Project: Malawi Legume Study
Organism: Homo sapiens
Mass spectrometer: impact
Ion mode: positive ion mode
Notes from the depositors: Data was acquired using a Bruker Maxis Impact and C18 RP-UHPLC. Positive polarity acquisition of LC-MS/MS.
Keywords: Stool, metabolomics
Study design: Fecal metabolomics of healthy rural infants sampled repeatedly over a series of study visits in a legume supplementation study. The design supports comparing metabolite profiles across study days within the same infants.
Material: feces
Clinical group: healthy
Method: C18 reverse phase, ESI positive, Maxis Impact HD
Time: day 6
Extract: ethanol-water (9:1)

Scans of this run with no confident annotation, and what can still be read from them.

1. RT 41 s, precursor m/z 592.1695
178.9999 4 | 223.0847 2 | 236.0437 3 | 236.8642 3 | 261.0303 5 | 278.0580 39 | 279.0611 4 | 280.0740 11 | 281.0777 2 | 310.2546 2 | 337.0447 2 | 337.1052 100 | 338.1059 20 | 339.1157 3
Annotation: Ion formula probably C27H32FN3O7PS+.
Candidates for C27H31FN3O7PS [M+H]+, with the chance of each: CCOP(=O)(CNC(=O)CCSC1c2c(c(O)c3ncccc3c2OC)C(=O)N1Cc1ccc(F)cc1)OCC 0.10 | CCOP(=O)(CNC(=O)CCSc1c2c(OC)c3cccnc3c(O)c2c(O)n1Cc1ccc(F)cc1)OCC 0.07 | none of these 0.83

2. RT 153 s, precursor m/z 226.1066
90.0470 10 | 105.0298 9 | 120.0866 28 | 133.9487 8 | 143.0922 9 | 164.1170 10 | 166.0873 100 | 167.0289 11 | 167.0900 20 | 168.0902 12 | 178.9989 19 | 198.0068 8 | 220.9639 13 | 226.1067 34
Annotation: Ion C11H16NO4+, likely [M+H]+ of C11H15NO4; structure open. This scan alone may not settle the call.
Assigned peaks: 226.1067: precursor | 166.0873: C9H12NO2+ loss of C2H4O2

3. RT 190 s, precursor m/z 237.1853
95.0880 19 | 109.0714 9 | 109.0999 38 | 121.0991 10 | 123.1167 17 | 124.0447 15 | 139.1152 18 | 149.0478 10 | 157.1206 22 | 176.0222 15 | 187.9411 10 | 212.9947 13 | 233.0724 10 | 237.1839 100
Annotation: Ion formula C15H25O2+; adduct and structure open.

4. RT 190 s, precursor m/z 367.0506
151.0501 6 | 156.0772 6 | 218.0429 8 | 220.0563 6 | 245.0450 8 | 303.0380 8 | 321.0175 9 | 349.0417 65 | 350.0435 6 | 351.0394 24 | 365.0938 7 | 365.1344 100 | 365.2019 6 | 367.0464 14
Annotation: Ion formula probably C14H9F6N2O3+. Much of the strong signal is not assigned to this ion.

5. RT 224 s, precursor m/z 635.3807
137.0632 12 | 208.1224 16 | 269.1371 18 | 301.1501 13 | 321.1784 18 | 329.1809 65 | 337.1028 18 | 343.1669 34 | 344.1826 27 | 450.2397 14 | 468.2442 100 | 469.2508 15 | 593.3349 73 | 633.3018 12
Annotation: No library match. No confident formula. Mass differences fit C3H6 to 593.3349.

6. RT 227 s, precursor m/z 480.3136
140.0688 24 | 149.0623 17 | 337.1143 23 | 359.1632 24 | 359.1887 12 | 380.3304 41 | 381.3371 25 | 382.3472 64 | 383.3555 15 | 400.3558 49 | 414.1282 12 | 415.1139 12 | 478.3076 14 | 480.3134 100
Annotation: Ion formula probably C27H46NO4S+. This scan alone may not settle the call.

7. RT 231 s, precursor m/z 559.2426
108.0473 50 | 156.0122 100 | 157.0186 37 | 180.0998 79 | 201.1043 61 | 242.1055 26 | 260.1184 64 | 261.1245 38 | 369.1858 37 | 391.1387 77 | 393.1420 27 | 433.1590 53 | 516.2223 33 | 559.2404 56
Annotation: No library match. No confident formula.

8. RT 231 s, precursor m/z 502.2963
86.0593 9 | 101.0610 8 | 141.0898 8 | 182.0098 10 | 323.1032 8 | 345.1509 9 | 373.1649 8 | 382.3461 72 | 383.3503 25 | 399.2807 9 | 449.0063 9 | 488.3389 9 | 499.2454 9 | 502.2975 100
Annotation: Ion formula probably C27H45NNaO4S+. Another ion of the same compound would help confirm this.

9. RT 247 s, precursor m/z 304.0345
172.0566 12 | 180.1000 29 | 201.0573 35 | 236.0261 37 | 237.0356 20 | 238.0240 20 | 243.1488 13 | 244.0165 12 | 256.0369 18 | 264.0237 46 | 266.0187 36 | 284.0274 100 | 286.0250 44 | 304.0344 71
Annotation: Ion C13H10ClF3NO2+, likely [M+H]+ of C13H9ClF3NO2; structure open.
Assigned peaks: 304.0344: precursor | 286.0250: C13H8ClF3NO+ loss of H2O | 284.0274: C13H9ClF2NO2+ loss of HF | 236.0261: C12H8ClFNO+ loss of CH2F2O

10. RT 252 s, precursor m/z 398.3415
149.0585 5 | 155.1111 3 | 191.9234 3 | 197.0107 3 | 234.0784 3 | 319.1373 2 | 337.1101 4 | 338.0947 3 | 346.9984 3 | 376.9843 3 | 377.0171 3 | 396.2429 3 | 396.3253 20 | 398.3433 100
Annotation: Ion formula probably C27H44NO+.

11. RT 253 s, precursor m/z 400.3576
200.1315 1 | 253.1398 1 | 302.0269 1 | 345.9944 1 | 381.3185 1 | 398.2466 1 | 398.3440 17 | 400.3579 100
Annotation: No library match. Ranked ion formulas (unconfirmed): C27H46NO+ 0.61. If right, neutral C27H45NO, [M+H]+.

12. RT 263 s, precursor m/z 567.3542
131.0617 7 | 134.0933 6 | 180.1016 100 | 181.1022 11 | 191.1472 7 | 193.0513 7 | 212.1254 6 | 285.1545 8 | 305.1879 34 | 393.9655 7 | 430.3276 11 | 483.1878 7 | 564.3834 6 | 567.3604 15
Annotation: Ion formula probably C32H47N4O5+.
Assigned peaks: 567.3604: precursor | 285.1545: C12H21N4O4+ | 212.1254: C6H18N3O5+ | 180.1016: C10H14NO2+ | 134.0933: C4H12N3O2+ | 131.0617: C8H7N2+
Candidates for C32H46N4O5 [M+H]+, with the chance of each: COC(=O)C(Cc1ccccc1)NC(=O)C(CC(C)C)NC(=O)C(Cc1ccccc1)NC(=O)CCCCCCN 0.43 | none of these 0.57

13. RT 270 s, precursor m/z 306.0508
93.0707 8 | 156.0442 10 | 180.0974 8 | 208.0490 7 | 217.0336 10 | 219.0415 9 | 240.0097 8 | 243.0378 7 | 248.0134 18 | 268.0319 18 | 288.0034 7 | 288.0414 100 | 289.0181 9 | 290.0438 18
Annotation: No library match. No confident formula. Mass differences fit H2O to 288.0414. By mass alone: 93.0707 C7H9+.

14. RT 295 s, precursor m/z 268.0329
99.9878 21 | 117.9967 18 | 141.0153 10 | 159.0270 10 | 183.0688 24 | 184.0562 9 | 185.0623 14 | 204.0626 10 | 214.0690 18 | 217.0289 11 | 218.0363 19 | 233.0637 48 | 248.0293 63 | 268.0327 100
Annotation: Ion C13H9ClF2NO+, likely [M+H]+ of C13H8ClF2NO; structure open.
Assigned peaks: 268.0327: precursor | 248.0293: C13H8ClFNO+ loss of HF | 218.0363: C12H9ClNO+ loss of CF2 | 204.0626: C12H8F2N+ loss of CHClO | 141.0153: C7H3F2O+ loss of C6H6ClN

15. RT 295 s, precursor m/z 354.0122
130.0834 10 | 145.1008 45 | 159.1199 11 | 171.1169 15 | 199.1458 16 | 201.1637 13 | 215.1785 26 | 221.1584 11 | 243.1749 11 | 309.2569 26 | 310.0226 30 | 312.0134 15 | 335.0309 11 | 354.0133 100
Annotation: Ion formula probably C14H9ClF3NNaO3+. Another ion of the same compound would help confirm this. Much of the strong signal is not assigned to this ion.

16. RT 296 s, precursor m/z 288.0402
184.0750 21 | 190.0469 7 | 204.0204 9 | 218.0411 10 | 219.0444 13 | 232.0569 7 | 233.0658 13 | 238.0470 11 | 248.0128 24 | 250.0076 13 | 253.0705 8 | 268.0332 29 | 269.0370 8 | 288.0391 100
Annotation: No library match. No confident formula. Mass differences fit HF to 268.0332.

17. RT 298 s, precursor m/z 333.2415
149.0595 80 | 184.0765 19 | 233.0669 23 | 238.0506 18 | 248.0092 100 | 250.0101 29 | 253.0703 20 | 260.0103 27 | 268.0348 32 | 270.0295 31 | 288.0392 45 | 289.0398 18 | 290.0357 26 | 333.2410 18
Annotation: Ion formula probably C21H33O3+. This scan alone may not settle the call. Much of the strong signal is not assigned to this ion.

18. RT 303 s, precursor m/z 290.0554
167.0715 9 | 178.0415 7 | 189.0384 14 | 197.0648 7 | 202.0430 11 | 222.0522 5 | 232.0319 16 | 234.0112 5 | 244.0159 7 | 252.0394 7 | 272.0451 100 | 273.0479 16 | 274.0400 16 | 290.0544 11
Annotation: Ion C13H12ClF3NO+, likely [M+H]+ of C13H11ClF3NO; structure open.
Assigned peaks: 290.0544: precursor | 272.0451: C13H10ClF3N+ loss of H2O | 232.0319: C10H9ClF2NO+ loss of C3H3F | 222.0522: C12H7F3N+ loss of CH5ClO | 178.0415: C10H9ClN+ loss of C3H3F3O
Candidates for C13H11ClF3NO [M+H]+, with the chance of each: Nc1ccc(Cl)cc1C(O)(C#CC1CC1)C(F)(F)F 0.38 | none of these 0.62

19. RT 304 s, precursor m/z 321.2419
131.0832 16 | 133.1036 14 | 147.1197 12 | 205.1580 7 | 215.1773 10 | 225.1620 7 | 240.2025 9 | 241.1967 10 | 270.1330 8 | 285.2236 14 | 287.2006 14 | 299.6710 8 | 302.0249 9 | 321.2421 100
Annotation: Ion formula C20H33O3+; adduct and structure open.

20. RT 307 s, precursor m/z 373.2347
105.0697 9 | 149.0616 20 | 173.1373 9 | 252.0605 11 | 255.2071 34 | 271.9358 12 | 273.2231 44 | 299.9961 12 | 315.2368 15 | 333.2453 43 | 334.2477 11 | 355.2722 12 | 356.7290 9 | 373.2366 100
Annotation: Ion formula probably C21H34NaO4+. Another ion of the same compound would help confirm this.

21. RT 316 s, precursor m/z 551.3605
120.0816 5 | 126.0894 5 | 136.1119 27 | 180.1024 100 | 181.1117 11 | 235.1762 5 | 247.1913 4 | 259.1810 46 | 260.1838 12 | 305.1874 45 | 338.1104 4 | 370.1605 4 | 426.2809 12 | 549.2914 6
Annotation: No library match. No confident formula. By mass alone: 136.1119 C9H14N+, 120.0816 C8H10N+.

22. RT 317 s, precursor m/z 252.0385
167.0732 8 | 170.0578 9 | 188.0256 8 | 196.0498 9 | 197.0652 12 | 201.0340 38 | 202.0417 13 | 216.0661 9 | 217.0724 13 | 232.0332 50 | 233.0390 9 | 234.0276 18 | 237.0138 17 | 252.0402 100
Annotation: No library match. No confident formula. Mass differences fit H2O to 234.0276, HF to 232.0332.

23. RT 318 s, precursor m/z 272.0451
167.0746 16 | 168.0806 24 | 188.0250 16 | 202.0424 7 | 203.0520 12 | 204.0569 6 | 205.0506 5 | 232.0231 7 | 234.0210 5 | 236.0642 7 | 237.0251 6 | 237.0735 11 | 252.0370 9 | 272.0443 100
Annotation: Ion formula probably C13H10ClF3N+.

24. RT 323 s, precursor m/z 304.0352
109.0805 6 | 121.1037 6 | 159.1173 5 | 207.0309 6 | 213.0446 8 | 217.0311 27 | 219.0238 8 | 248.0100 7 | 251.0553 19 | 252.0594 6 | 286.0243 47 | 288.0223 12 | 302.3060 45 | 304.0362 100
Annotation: Ion C13H10ClF3NO2+, likely [M+H]+ of C13H9ClF3NO2; structure open.
Assigned peaks: 304.0362: precursor | 286.0243: C13H8ClF3NO+ loss of H2O | 248.0100: C10H6ClF3NO+ loss of C3H4O

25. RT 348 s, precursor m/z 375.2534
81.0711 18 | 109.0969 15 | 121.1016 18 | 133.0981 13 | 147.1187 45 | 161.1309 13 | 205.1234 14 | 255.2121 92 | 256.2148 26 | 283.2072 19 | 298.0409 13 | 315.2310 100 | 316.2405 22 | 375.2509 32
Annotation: Ion C23H35O4+, likely [M+H]+ of C23H34O4; structure open.
Assigned peaks: 375.2509: precursor | 315.2310: C21H31O2+ loss of C2H4O2 | 283.2072: C20H27O+ loss of C3H8O3 | 255.2121: C19H27+ loss of C4H8O4 | 205.1234: C13H17O2+ loss of C10H18O2 | 121.1016: C9H13+ | 81.0711: C6H9+
Candidates for C23H34O4 [M+H]+, with the chance of each: CC(=O)OC1CCC2(C)C3=CCC4(C)C(OC(C)=O)CCC4C3CCC2C1 0.14 | COC(=O)C1=CCC2C3CCC4CC(OC(C)=O)CCC4(C)C3CCC12C 0.07 | CC(=O)OC1CCC2(C)C(CC=C3C2CCC2(C)C(OC(C)=O)CCC32)C1 0.06 | none of these 0.73

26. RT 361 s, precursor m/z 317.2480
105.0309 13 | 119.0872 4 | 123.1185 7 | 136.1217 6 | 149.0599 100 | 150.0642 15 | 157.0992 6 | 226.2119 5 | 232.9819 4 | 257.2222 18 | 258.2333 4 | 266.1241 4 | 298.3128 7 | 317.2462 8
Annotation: Ion C21H33O2+, likely [M+H]+ of C21H32O2; structure open.
Assigned peaks: 317.2462: precursor | 149.0599: C9H9O2+ loss of C12H24

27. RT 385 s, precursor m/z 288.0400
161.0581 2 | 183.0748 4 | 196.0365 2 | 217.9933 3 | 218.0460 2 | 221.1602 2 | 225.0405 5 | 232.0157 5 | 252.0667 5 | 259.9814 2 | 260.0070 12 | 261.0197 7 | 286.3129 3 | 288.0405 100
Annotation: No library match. No confident formula. Mass differences fit C2H4 to 260.0070.

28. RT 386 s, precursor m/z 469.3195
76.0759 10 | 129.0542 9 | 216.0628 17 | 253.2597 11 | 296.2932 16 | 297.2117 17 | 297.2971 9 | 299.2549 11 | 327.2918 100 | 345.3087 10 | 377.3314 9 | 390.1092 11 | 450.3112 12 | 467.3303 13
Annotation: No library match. No confident formula. By mass alone: 76.0759 C3H10NO+.

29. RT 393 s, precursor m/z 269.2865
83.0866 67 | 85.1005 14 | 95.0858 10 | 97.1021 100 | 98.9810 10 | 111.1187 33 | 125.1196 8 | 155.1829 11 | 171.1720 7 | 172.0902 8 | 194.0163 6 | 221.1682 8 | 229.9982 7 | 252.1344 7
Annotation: A weak lead: FOH 18:1, C18H36O, [M+H]+. This scan alone may not settle the call.
Assigned peaks: 97.1021: C7H13+ loss of C11H24O | 95.0858: C7H11+ loss of C11H26O | 85.1005: C6H13+ loss of C12H24O | 83.0866: C6H11+ loss of C12H26O
